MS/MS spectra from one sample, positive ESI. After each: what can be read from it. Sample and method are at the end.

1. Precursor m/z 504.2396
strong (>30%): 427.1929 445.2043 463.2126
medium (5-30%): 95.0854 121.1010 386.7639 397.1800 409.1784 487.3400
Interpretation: Fragments with one fitting formula: 121.1010 C9H13+, 95.0854 C7H11+. Retention time: 4.6 min.

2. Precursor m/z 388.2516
strong (>30%): 275.1996 [C18H27O2+] 353.2484 371.2627
medium (5-30%): 67.0546 [C5H7+] 81.0702 [C6H9+] 93.0701 [C7H9+] 95.0855 [C7H11+] 105.0702 [C8H9+] 107.0854 [C8H11+] 109.1013 [C8H13+] 119.0857 [C9H11+] 121.1015 [C9H13+] 131.0859 [C10H11+] 133.1013 [C10H13+] 145.1013 [C11H13+] 147.1173 [C11H15+] 149.0958 [C10H13O+] 149.1324 [C11H17+] 157.1010 [C12H13+] 159.1174 [C12H15+] 173.1322 [C13H17+] 177.1285 211.1492 243.1364 245.1535 257.1904 [C18H25O+] 335.2383 371.2185
Interpretation: Tentative composition C20H38NO4S+. A better scan would help confirm this. Estimated probability 0.76. Retention time: 4.8 min.

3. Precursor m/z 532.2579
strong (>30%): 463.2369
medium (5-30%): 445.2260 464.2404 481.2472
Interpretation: Candidate ion formulas, none certain: C25H42NO9S+ 0.35. Retention time: 4.9 min.

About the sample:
Source: Mus musculus
Acquired on: Q Exactive
Study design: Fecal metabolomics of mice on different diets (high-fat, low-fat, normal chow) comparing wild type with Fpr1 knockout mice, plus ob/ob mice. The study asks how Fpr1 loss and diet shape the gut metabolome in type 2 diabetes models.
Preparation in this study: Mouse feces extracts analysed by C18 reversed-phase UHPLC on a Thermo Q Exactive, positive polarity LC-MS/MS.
Genotype: Fpr1 knockout
Material: feces
Medium: high-fat diet
Study: SEED - Fpr1
